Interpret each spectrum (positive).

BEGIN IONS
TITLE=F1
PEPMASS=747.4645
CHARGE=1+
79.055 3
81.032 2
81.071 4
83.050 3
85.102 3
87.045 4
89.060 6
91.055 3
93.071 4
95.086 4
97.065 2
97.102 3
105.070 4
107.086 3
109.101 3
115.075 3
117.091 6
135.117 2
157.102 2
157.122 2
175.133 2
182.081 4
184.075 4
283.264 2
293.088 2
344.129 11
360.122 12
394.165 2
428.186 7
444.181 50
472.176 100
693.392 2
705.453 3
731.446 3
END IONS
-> Composition C40H68NaO11+; not identified further. Another ion of the same compound would help confirm this. Much of the strong signal is not assigned to this ion. Eluted at 13.8 min.

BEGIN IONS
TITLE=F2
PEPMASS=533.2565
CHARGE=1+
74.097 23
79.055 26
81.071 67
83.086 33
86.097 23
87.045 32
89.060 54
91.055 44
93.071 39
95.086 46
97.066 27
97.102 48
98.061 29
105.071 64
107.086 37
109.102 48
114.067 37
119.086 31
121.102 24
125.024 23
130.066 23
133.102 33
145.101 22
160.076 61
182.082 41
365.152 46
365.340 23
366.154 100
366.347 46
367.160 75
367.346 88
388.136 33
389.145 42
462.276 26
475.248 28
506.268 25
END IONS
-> Low-mass fragments fit 145.101 C11H13+, 125.024 C6H5O3+, 121.102 C9H13+, 119.086 C9H11+, 114.067 C4H8N3O+, 107.086 C8H11+, 98.061 C5H8NO+, 87.045 C4H7O2+. Eluted at 13.9 min.

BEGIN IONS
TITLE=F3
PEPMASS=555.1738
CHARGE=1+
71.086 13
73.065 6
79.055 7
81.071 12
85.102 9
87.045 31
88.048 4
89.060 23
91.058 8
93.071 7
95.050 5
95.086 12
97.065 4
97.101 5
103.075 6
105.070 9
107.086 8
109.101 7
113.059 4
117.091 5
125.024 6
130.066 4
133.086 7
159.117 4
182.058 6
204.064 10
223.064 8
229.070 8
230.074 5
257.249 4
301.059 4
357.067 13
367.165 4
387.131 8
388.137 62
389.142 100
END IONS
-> Likely siloxane background ion. A better scan would help confirm this. Eluted at 13.9 min.

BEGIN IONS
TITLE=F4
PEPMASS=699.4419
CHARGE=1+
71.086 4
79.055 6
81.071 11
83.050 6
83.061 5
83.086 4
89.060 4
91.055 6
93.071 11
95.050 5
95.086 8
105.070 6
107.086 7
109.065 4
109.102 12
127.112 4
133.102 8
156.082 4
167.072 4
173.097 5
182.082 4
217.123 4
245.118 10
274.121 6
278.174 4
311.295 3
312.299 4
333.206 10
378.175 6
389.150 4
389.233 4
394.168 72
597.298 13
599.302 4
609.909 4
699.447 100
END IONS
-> Low-mass fragments fit 127.112 C8H15O+, 109.102 C8H13+, 109.065 C7H9O+, 105.070 C8H9+, 95.050 C6H7O+, 89.060 C4H9O2+. Eluted at 13.8 min.

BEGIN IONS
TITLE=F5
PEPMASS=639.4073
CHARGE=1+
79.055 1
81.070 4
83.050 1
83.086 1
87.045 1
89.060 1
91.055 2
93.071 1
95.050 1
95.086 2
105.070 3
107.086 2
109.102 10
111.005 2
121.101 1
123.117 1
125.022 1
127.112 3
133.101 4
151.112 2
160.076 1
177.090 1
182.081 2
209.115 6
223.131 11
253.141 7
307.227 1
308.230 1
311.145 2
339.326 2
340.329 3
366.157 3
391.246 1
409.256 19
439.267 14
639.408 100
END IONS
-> Best ion formula, uncertain: C33H60NaO10+. This spectrum alone may not be enough to confirm it. Eluted at 13.9 min.
Peak assignments: 639.408: C33H60NaO10+ precursor | 439.267: C22H40NaO7+ | 409.256: C21H38NaO6+ | 391.246: C21H36NaO5+ | 339.326: C22H43O2+ | 307.227: C19H31O3+ | 253.141: C12H22NaO4+ | 223.131: C11H20NaO3+ | 209.115: C10H18NaO3+ | 177.090: C9H14NaO2+ | 151.112: C10H15O+ | 133.101: C10H13+ | 127.112: C8H15O+ | 125.022: C4H6NaO3+ | 123.117: C9H15+ | 121.101: C9H13+ | 111.005: C3H4NaO3+ | 109.102: C8H13+ | 107.086: C8H11+ | 105.070: C8H9+ | 95.086: C7H11+ | 95.050: C6H7O+ | 93.071: C7H9+ | 91.055: C7H7+ | 89.060: C4H9O2+ | 87.045: C4H7O2+ | 83.086: C6H11+ | 83.050: C5H7O+ | 81.070: C6H9+ | 79.055: C6H7+

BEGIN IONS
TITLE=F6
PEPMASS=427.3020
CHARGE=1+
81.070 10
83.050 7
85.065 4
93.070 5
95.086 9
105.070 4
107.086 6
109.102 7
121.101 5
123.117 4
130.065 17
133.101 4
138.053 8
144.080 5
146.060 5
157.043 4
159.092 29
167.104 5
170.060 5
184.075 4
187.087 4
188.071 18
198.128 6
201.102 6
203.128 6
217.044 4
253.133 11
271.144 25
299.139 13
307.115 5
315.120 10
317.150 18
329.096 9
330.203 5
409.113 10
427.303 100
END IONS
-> Low-mass fragments fit 159.092 C10H11N2+, 133.101 C10H13+, 130.065 C9H8N+, 123.117 C9H15+, 121.101 C9H13+, 109.102 C8H13+, 107.086 C8H11+, 105.070 C8H9+, 95.086 C7H11+, 93.070 C7H9+, 85.065 C5H9O+, 83.050 C5H7O+, 81.070 C6H9+. Often a marker: 159.092 (tryptophan immonium), 130.065 (indole methylene); isomers are possible. Eluted at 13.8 min.

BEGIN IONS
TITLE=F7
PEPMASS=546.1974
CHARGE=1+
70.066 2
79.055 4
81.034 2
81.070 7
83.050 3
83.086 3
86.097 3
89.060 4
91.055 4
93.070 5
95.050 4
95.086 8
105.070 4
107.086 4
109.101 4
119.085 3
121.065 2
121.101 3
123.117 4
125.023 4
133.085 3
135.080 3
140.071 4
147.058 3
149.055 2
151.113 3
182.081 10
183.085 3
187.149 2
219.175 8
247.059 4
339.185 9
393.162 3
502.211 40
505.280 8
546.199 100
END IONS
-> Low-mass fragments fit 140.071 C7H10NO2+, 135.080 C9H11O+, 125.023 C6H5O3+, 123.117 C9H15+, 121.101 C9H13+, 121.065 C8H9O+, 119.085 C9H11+, 109.101 C8H13+, 107.086 C8H11+, 105.070 C8H9+, 95.086 C7H11+, 95.050 C6H7O+, 93.070 C7H9+, 91.055 C7H7+, 89.060 C4H9O2+, 83.086 C6H11+, 83.050 C5H7O+, 81.070 C6H9+, 81.034 C5H5O+, 79.055 C6H7+, 70.066 C4H8N+. Eluted at 13.8 min.

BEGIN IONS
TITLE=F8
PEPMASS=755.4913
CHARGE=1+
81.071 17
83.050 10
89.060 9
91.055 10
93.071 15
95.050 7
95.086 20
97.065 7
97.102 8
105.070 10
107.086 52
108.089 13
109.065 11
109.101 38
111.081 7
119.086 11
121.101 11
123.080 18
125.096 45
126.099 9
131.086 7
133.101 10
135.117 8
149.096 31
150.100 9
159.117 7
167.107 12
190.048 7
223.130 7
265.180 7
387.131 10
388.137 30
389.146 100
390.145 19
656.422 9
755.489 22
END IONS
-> Low-mass fragments fit 159.117 C12H15+, 149.096 C10H13O+, 135.117 C10H15+, 133.101 C10H13+, 131.086 C10H11+, 125.096 C8H13O+, 123.080 C8H11O+, 121.101 C9H13+, 119.086 C9H11+, 111.081 C7H11O+, 109.101 C8H13+, 109.065 C7H9O+, 107.086 C8H11+, 105.070 C8H9+, 97.102 C7H13+, 97.065 C6H9O+, 95.086 C7H11+, 95.050 C6H7O+, 83.050 C5H7O+. Eluted at 13.8 min.

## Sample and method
Organism listed for the study: Streptomyces
MS platform: Q Exactive
Sample metadata: genotype: wild type; extract: methanol
Study: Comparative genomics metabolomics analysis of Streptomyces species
